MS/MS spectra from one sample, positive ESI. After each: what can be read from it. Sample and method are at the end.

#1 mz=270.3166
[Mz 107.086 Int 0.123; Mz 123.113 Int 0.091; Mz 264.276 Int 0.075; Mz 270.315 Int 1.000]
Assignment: Ion formula probably C18H40N+. Retention 6.8 min.

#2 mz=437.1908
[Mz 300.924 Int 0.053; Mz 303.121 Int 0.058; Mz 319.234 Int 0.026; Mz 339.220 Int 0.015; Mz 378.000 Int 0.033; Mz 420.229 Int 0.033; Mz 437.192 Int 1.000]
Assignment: Ion formula probably C24H30NaO6+. Another ion of the same compound would help confirm this. Retention 5.2 min.

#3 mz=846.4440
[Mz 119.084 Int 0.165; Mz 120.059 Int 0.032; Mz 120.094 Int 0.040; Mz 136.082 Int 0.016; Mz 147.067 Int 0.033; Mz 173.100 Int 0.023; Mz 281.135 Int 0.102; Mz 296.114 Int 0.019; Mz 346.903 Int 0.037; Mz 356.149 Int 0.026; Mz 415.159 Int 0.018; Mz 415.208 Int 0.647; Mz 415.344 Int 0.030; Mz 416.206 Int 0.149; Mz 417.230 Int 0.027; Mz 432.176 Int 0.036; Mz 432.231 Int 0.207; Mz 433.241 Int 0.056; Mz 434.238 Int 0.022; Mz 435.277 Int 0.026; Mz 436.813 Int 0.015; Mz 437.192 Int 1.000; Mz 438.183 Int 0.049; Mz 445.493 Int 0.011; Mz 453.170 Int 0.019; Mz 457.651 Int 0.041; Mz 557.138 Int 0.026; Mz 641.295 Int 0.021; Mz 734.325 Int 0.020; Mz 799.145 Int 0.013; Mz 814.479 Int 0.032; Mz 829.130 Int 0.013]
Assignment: Ion formula probably C48H64NO12+. Another ion of the same compound would help confirm this. Confidence 0.72. Retention 5.2 min.

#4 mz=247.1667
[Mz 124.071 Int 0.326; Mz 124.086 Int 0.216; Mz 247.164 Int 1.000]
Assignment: Ion formula probably C12H19N6+. This scan alone may not settle the call. Retention 6.0 min.

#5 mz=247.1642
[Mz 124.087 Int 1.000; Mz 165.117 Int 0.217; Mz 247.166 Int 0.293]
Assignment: Ion formula probably C12H19N6+. This scan alone may not settle the call. Confidence 0.86. Retention 6.7 min.

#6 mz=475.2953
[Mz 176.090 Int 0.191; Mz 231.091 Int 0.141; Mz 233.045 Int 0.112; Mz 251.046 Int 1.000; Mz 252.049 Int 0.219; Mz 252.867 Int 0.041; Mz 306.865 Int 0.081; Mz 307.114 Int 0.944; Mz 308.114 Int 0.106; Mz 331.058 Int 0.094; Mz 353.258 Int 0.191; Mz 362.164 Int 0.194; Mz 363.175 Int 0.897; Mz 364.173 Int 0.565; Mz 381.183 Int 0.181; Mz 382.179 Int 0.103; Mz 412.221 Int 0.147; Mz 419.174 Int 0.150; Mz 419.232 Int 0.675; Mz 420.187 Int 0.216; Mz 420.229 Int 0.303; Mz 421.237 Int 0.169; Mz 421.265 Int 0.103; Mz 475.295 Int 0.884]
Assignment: Composition C28H44O4P+; not identified further. This scan alone may not settle the call. Retention 7.2 min.

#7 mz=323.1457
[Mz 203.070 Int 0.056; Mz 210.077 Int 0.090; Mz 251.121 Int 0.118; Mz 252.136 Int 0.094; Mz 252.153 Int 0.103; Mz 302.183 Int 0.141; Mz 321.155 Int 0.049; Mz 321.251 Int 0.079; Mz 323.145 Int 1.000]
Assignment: Ion formula probably C15H24NaO6+. This scan alone may not settle the call. Retention 5.0 min.

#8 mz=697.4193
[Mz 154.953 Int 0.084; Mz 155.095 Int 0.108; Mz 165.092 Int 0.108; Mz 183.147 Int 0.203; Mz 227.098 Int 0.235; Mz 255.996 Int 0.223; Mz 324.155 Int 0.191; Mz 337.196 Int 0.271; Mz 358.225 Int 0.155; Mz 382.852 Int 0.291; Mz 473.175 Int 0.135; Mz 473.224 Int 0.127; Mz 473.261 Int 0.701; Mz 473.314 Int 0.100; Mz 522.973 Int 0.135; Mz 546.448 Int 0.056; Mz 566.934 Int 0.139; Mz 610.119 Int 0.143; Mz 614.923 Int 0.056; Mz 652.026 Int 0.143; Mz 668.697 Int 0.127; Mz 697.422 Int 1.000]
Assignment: Ion C37H57N6O7+, likely [M+H]+ of C37H56N6O7; structure open. This scan alone may not settle the call. Confidence 0.74. Retention 4.3 min.

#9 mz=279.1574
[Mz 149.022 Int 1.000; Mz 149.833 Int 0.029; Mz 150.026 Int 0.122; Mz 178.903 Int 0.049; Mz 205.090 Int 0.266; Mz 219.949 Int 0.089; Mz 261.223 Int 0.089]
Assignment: [M+H]+ of C16H22O4; a weak lead is Dibutyl phthalate, CCCCOC(=O)c1ccccc1C(=O)OCCCC or something close to it. This scan alone may not settle the call. Confidence 0.65. Retention 6.3 min.
Chance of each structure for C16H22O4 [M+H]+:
- Dibutyl phthalate, CCCCOC(=O)c1ccccc1C(=O)OCCCC: 0.47
- other: 0.53

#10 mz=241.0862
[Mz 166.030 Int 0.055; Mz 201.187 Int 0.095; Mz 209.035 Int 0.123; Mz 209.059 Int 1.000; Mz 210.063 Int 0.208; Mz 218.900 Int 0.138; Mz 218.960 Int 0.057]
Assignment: Likely Methyl 2-benzoylbenzoate, COC(=O)c1ccccc1C(=O)c1ccccc1 (C15H12O3, [M+H]+). This scan alone may not settle the call. Confidence 0.73. Retention 4.8 min.
Chance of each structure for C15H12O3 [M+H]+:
- Methyl 2-benzoylbenzoate, COC(=O)c1ccccc1C(=O)c1ccccc1: 0.73
- other: 0.27

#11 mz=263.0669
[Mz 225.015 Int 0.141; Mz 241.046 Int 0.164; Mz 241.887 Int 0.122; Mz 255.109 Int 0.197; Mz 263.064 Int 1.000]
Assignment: Composition C15H12NaO3+; not identified further. Another ion of the same compound would help confirm this. Retention 4.8 min.

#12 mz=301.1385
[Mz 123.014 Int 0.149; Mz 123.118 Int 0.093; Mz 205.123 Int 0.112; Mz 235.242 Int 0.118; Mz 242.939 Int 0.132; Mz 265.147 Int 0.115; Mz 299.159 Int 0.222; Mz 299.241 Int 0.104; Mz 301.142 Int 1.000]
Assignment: Ion formula probably C16H22NaO4+. This scan alone may not settle the call. Retention 6.3 min.

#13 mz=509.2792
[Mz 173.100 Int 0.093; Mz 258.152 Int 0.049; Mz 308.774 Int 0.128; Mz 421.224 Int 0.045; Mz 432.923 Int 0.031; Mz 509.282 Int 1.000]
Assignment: Ion formula probably C29H43NaO4P+. Another ion of the same compound would help confirm this. Retention 6.9 min.

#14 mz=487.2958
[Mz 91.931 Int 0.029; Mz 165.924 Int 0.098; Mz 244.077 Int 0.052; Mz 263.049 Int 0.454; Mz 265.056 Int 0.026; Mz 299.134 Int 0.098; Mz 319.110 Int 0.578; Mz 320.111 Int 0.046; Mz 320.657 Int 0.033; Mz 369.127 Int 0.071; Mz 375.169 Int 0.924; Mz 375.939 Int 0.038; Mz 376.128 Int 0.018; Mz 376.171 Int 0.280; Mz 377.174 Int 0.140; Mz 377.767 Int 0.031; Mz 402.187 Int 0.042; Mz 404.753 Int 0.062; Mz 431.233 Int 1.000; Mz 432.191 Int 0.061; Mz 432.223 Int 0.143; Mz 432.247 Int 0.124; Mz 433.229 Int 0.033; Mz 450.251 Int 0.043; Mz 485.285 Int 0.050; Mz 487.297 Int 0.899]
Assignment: Ion formula probably C29H44O4P+. This scan alone may not settle the call. Confidence 0.77. Retention 6.9 min.
Chance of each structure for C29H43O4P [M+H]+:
- CC(C)(C)c1cc2c(c(C(C)(C)C)c1)OP(=O)(O)Oc1c(cc(C(C)(C)C)cc1C(C)(C)C)C2: 0.31
- other: 0.69

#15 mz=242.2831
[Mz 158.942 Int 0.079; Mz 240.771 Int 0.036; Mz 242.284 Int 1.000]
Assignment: Composition C16H36N+; not identified further. This scan alone may not settle the call. Retention 6.2 min.

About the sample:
Species: Staphylococcus aureus
MS platform: maXis
Preparation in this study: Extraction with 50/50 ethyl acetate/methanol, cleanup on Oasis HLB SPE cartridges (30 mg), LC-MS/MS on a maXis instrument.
Sample: extract: ethyl acetate/methanol 50/50, SPE Oasis HLB; clinical group: atopic dermatitis; material: bacterial isolate extract
Title: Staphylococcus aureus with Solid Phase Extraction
Keywords: metabolomics, LC-MS
MassIVE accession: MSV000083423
